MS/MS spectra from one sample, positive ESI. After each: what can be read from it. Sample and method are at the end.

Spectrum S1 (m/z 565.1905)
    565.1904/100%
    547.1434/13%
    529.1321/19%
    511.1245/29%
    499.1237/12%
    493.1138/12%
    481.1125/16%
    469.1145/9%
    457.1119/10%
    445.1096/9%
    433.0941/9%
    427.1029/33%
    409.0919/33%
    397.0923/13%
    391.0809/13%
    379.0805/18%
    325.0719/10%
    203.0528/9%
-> Tentative composition C25H34NaO13+. This scan alone may not settle the call. RT 3.9 min.

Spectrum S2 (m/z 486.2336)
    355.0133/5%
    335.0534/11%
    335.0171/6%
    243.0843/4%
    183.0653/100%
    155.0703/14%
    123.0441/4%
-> Tentative composition C23H36NO10+. RT 3.6 min.
Annotated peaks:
  183.0653 = C9H11O4+
  155.0703 = C8H11O3+
  123.0441 = C7H7O2+

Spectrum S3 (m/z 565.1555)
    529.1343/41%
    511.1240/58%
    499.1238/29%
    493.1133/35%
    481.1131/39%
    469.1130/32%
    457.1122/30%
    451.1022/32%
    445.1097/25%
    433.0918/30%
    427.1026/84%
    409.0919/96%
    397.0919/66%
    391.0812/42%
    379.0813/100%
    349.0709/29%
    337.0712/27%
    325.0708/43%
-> Ion formula C26H29O14+; adduct and structure open. Class: Flavonoids. RT 4.0 min.
Annotated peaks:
  529.1343 = C26H25O12+ (2 H2O lost)
  511.1240 = C26H23O11+ (3 H2O lost)
  499.1238 = C25H23O11+ (CH6O3 lost)
  493.1133 = C26H21O10+ (H8O4 lost)
  481.1131 = C25H21O10+ (CH8O4 lost)
  469.1130 = C24H21O10+ (C2H8O4 lost)
  451.1022 = C24H19O9+
  433.0918 = C24H17O8+
  427.1026 = C22H19O9+
  397.0919 = C21H17O8+
  337.0712 = C19H13O6+
  325.0708 = C18H13O6+

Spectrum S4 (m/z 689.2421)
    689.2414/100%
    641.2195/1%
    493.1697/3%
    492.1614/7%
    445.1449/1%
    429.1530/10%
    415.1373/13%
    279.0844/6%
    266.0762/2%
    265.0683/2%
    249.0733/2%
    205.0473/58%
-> Likely formula C32H42O15 ([M+Na]+, ion C32H42NaO15+). RT 4.2 min.
Candidates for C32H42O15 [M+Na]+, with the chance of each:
  COc1cc(C(O)C(CO)Oc2c(OC)cc(C(O)C(CO)Oc3c(OC)cc(C(O)C(O)CO)cc3OC)cc2OC)ccc1O (in silico) 0.13
  other 0.87
Annotated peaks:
  689.2414 = precursor
  492.1614 = C22H29NaO11+•
  429.1530 = C21H26NaO8+
  415.1373 = C20H24NaO8+
  279.0844 = C12H16NaO6+
  205.0473 = C9H10NaO4+

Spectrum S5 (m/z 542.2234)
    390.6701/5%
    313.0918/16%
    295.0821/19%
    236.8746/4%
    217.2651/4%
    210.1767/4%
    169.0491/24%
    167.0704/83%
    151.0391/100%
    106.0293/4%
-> Tentative composition C25H36NO12+. RT 4.3 min.
Annotated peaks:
  313.0918 = C14H17O8+
  295.0821 = C14H15O7+
  169.0491 = C8H9O4+
  167.0704 = C9H11O3+
  151.0391 = C8H7O3+
  106.0293 = C6H4NO+

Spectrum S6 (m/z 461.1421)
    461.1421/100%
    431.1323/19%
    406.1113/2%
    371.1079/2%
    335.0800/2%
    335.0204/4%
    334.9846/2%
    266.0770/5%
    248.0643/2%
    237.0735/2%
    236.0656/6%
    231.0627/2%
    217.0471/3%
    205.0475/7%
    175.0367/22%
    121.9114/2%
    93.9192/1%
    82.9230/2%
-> Likely formula C21H26O10 ([M+Na]+, ion C21H26NaO10+). RT 3.9 min.
Annotated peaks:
  461.1421 = precursor
  431.1323 = C20H24NaO9+ (CH2O lost)
  266.0770 = C11H15NaO6+•
  237.0735 = C10H14NaO5+
  236.0656 = C10H13NaO5+•
  231.0627 = C11H12NaO4+
  217.0471 = C10H10NaO4+
  205.0475 = C9H10NaO4+
  175.0367 = C8H8NaO3+

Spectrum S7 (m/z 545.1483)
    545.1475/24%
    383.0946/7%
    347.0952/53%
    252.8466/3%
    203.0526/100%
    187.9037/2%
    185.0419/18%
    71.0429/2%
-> Likely formula C21H30O15 ([M+Na]+, ion C21H30NaO15+). This scan alone may not settle the call. RT 3.6 min.
Candidates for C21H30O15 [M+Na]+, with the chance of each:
  OCC1=CC(O)C2(OC3OC(CO)C(O)C(O)C3O)C=COC(OC3OC(CO)C(O)C(O)C3O)=C12 0.07
  COc1cc(C(=O)OCC2OC(OC3(CO)OC(CO)C(O)C3O)C(O)C(O)C2O)cc(OC)c1O 0.04
  other 0.89
Annotated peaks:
  545.1475 = precursor
  383.0946 = C15H20NaO10+
  347.0952 = C12H20NaO10+
  203.0526 = C6H12NaO6+
  185.0419 = C6H10NaO5+

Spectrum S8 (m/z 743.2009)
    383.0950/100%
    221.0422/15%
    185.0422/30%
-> Tentative composition C30H40NaO20+. RT 3.3 min.
Annotated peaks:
  383.0950 = C15H20NaO10+
  221.0422 = C9H10NaO5+
  185.0422 = C6H10NaO5+

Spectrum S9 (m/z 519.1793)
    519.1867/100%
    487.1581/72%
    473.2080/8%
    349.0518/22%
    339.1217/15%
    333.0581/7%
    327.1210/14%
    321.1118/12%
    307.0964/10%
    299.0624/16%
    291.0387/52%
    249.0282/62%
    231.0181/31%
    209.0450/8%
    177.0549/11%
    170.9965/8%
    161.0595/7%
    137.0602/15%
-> Fragments with one fitting formula: 137.0602 C8H9O2+. No confident formula. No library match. RT 4.4 min.

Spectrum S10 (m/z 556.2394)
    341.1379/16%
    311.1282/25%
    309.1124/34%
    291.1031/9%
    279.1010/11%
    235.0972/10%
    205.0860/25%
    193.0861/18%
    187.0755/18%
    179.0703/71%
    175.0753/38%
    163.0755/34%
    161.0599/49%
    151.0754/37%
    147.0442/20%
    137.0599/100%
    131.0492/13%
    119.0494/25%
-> [M+NH4]+ of C26H34O12; a weak lead is COc1cc(C(OC2OC(CO)C(O)C(O)C2O)C(CO)Oc2ccc(C=CCO)cc2OC)ccc1O or something close to it. RT 4.1 min.
Candidates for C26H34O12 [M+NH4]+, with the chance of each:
  Citrusin A, COc1cc(C=CCO)ccc1OC(CO)C(O)c1ccc(OC2OC(CO)C(O)C(O)C2O)c(OC)c1 0.30
  COc1ccc(C(OC2OC(CO)C(O)C(O)C2O)C(CO)Oc2ccc(C=CCO)cc2OC)cc1O 0.13
  COc1cc(C(OC2OC(CO)C(O)C(O)C2O)C(CO)Oc2ccc(C=CCO)cc2OC)ccc1O 0.11
  COc1cc(C(O)C(CO)Oc2ccc(C=CCOC3OC(CO)C(O)C(O)C3O)cc2OC)ccc1O 0.07
  COc1cc(C(O)C(COC2OC(CO)C(O)C(O)C2O)Oc2ccc(C=CCO)cc2OC)ccc1O 0.07
  other 0.32
Annotated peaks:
  235.0972 = C13H15O4+
  205.0860 = C12H13O3+
  193.0861 = C11H13O3+
  187.0755 = C12H11O2+
  179.0703 = C10H11O3+
  175.0753 = C11H11O2+
  163.0755 = C10H11O2+
  161.0599 = C10H9O2+
  151.0754 = C9H11O2+
  147.0442 = C9H7O2+
  137.0599 = C8H9O2+
  131.0492 = C9H7O+
  119.0494 = C8H7O+

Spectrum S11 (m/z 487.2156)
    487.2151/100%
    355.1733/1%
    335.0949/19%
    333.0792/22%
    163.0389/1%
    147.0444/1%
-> [M+Na]+ of C21H36O11; a weak lead is C=CC(C)(CCC=C(C)CO)OC1OC(COC2OCC(O)C(O)C2O)C(O)C(O)C1O or something close to it. Class: Fatty Acyls. RT 4.2 min.
Candidates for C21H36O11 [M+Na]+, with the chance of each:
  C=CC(C)(CCC=C(C)CO)OC1OC(COC2OCC(O)C(O)C2O)C(O)C(O)C1O 0.17
  other 0.83
Annotated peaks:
  487.2151 = precursor
  335.0949 = C11H20NaO10+
  333.0792 = C11H18NaO10+
  163.0389 = C9H7O3+
  147.0444 = C9H7O2+

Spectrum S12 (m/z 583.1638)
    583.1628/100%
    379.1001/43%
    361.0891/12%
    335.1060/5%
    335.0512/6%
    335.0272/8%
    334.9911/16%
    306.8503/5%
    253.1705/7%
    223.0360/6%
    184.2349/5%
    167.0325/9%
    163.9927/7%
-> Tentative composition C24H32NaO15+. RT 3.8 min.
Candidates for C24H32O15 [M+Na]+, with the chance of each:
  COc1cc(C=CC(=O)OC2C(O)C(CO)OC2(COC(C)=O)OC2OC(CO)C(O)C(O)C2O)ccc1O 0.13
  COc1cc(C=CC(=O)OC2C(O)C(CO)OC2(CO)OC2OC(COC(C)=O)C(O)C(O)C2O)ccc1O 0.08
  COc1cc(C=CC(=O)OCC2OC(CO)(OC3OC(COC(C)=O)C(O)C(O)C3O)C(O)C2O)ccc1O 0.04
  other 0.75
Annotated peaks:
  583.1628 = precursor
  379.1001 = C16H20NaO9+
  361.0891 = C16H18NaO8+
  223.0360 = C12H8NaO3+
  167.0325 = C6H8NaO4+

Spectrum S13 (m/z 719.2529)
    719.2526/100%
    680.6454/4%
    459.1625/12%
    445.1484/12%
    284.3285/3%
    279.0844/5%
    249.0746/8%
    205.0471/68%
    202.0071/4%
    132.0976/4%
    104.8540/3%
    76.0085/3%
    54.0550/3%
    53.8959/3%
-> Likely formula C33H44O16 ([M+Na]+, ion C33H44NaO16+). RT 4.1 min.
Candidates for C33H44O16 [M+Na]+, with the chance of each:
  COc1cc(C(O)C(CO)Oc2c(OC)cc(C(O)C(CO)Oc3c(OC)cc(C(O)C(O)CO)cc3OC)cc2OC)cc(OC)c1O (in silico) 0.21
  other 0.79
Annotated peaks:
  719.2526 = precursor
  459.1625 = C22H28NaO9+
  445.1484 = C21H26NaO9+
  279.0844 = C12H16NaO6+
  249.0746 = C11H14NaO5+
  205.0471 = C9H10NaO4+

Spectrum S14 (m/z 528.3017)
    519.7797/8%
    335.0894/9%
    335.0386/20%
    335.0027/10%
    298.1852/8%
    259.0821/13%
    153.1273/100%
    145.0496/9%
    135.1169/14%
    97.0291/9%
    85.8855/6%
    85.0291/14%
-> Tentative composition C23H46NO12+. RT 3.6 min.
Annotated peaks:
  259.0821 = C11H15O7+
  153.1273 = C10H17O+
  145.0496 = C6H9O4+
  135.1169 = C10H15+
  97.0291 = C5H5O2+
  85.0291 = C4H5O2+

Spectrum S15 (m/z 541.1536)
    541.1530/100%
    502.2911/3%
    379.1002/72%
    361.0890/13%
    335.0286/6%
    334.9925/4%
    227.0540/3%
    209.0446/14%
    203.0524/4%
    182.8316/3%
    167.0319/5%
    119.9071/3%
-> [M+Na]+ of C22H30O14; probably Sibiricose A5, COc1cc(C=CC(=O)OC2C(O)C(CO)OC2(CO)OC2OC(CO)C(O)C(O)C2O)ccc1O or a near isomer. Class: Cinnamic acids and derivatives. RT 3.6 min.
Candidates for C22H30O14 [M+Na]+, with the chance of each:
  Sibiricose A5, COc1cc(C=CC(=O)OC2C(O)C(CO)OC2(CO)OC2OC(CO)C(O)C(O)C2O)ccc1O 0.07
  COc1cc(C=CC(=O)OCC2OC(CO)(OC3OC(CO)C(O)C(O)C3O)C(O)C2O)ccc1O 0.04
  other 0.89
Annotated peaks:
  541.1530 = precursor
  379.1002 = C16H20NaO9+
  361.0890 = C16H18NaO8+
  209.0446 = C10H9O5+
  203.0524 = C6H12NaO6+
  167.0319 = C6H8NaO4+

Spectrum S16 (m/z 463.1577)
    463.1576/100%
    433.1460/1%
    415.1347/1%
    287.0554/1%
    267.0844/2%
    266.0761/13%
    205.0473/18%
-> [M+Na]+ of C21H28O10; best candidate, uncertain: COc1cc(C(O)C(CO)Oc2c(OC)cc(C(O)C(O)CO)cc2OC)ccc1O. RT 3.6 min.
Candidates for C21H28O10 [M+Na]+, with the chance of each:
  COc1cc(C(O)C(CO)Oc2c(OC)cc(C(O)C(O)CO)cc2OC)ccc1O 0.61
  other 0.39
Annotated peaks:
  463.1576 = precursor
  267.0844 = C11H16NaO6+
  266.0761 = C11H15NaO6+•
  205.0473 = C9H10NaO4+

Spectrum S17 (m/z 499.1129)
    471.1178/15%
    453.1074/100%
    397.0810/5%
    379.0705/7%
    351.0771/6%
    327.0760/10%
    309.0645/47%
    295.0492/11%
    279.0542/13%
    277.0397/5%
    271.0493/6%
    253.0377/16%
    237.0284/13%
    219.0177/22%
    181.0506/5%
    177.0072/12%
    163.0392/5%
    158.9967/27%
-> Neutral losses: CO to 471.1178, CH2O2 to 453.1074. No confident formula. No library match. RT 3.9 min.

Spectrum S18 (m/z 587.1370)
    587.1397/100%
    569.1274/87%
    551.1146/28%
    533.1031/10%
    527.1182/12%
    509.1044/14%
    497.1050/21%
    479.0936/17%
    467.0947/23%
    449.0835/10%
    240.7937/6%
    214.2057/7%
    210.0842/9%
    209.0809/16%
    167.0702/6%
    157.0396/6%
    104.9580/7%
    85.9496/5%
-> [M+Na]+ of C26H28O14; best candidate, uncertain: Schaftoside, O=c1cc(-c2ccc(O)cc2)oc2c(C3OCC(O)C(O)C3O)c(O)c(C3OC(CO)C(O)C(O)C3O)c(O)c12. Class: Flavonoids. RT 4.0 min.
Candidates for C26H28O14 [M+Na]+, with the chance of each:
  Schaftoside, O=c1cc(-c2ccc(O)cc2)oc2c(C3OCC(O)C(O)C3O)c(O)c(C3OC(CO)C(O)C(O)C3O)c(O)c12 0.60
  Isoschaftoside, O=c1cc(-c2ccc(O)cc2)oc2c(C3OC(CO)C(O)C(O)C3O)c(O)c(C3OCC(O)C(O)C3O)c(O)c12 0.11
  COc1ccc(-c2cc(=O)c3c(O)c(C4OCC(O)C(O)C4O)c(O)c(C4OCC(O)C(O)C4O)c3o2)cc1O 0.03
  other 0.26
Annotated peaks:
  587.1397 = precursor
  569.1274 = C26H26NaO13+ (H2O lost)
  497.1050 = C23H22NaO11+ (C3H6O3 lost)
  467.0947 = C22H20NaO10+
  209.0809 = C11H13O4+
  167.0702 = C9H11O3+

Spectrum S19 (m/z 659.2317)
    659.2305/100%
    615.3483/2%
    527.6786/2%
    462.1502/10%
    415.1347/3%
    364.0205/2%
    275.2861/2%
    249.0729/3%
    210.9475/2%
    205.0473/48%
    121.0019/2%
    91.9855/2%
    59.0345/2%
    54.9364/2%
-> Tentative composition C31H40NaO14+. This scan alone may not settle the call. RT 3.9 min.
Annotated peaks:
  659.2305 = precursor
  462.1502 = C21H27NaO10+•
  249.0729 = C11H14NaO5+
  205.0473 = C9H10NaO4+

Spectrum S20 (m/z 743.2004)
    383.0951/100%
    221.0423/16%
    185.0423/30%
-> Tentative composition C30H40NaO20+. RT 3.4 min.
Annotated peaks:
  383.0951 = C15H20NaO10+
  221.0423 = C9H10NaO5+
  185.0423 = C6H10NaO5+

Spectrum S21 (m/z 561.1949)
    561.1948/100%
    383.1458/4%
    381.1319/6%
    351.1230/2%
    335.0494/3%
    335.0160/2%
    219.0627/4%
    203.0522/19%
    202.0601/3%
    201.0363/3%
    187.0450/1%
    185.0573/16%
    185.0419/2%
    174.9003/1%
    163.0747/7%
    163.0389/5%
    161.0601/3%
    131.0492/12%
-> [M+Na]+ of C26H34O12; a weak lead is COc1cc(C(OC2OC(CO)C(O)C(O)C2O)C(CO)Oc2ccc(C=CCO)cc2OC)ccc1O or something close to it. RT 4.0 min.
Candidates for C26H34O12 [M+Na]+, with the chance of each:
  COc1ccc(C(OC2OC(CO)C(O)C(O)C2O)C(CO)Oc2ccc(C=CCO)cc2OC)cc1O 0.09
  COc1cc(C(OC2OC(CO)C(O)C(O)C2O)C(CO)Oc2ccc(C=CCO)cc2OC)ccc1O 0.08
  other 0.83
Annotated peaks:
  561.1948 = precursor
  381.1319 = C20H22NaO6+
  219.0627 = C10H12NaO4+
  203.0522 = C6H12NaO6+
  202.0601 = C10H11NaO3+•
  187.0450 = C4H11O8+
  185.0573 = C10H10NaO2+
  185.0419 = C6H10NaO5+
  163.0747 = C10H11O2+
  163.0389 = C9H7O3+
  161.0601 = C10H9O2+
  131.0492 = C9H7O+

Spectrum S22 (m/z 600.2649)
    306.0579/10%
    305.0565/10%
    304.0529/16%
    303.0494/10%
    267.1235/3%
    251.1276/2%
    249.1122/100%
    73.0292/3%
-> Likely formula C28H38O13 ([M+NH4]+, ion C28H42NO13+). This scan alone may not settle the call. RT 4.2 min.
Annotated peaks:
  249.1122 = C14H17O4+

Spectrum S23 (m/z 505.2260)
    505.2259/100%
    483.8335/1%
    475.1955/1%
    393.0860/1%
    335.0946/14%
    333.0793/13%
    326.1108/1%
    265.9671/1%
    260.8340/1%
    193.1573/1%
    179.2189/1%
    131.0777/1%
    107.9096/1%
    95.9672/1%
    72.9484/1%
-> Tentative composition C21H38NaO12+. RT 3.5 min.
Candidates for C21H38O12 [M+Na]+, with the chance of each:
  CC(C)(O)C1CCC(C)(OC2OC(COC3OCC(O)C(O)C3O)C(O)C(O)C2O)C(O)C1 0.16
  other 0.84
Annotated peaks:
  505.2259 = precursor
  335.0946 = C11H20NaO10+
  333.0793 = C11H18NaO10+
  193.1573 = C11H22NaO+

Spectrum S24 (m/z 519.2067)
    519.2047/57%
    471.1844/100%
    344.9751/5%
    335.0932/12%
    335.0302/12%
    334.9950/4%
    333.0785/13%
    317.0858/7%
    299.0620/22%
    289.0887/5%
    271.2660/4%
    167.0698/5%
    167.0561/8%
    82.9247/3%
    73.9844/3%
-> Tentative composition C21H36NaO13+. This scan alone may not settle the call. RT 3.6 min.
Annotated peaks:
  519.2047 = precursor
  471.1844 = C20H32NaO11+ (CH4O2 lost)
  317.0858 = C11H18NaO9+
  299.0620 = C9H15O11+
  167.0698 = C9H11O3+
  167.0561 = C5H11O6+

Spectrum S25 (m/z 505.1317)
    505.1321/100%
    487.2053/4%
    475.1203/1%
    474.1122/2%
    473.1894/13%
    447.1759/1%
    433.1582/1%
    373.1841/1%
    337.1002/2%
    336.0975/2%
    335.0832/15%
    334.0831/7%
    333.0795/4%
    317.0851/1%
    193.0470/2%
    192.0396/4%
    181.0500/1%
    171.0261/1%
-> Tentative composition C22H26NaO12+. RT 4.4 min.

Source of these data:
Species: Euthamia graminifolia
Acquired on: Orbitrap Fusion
Setting: botanical garden, adult live plants
Material: stem
Dataset: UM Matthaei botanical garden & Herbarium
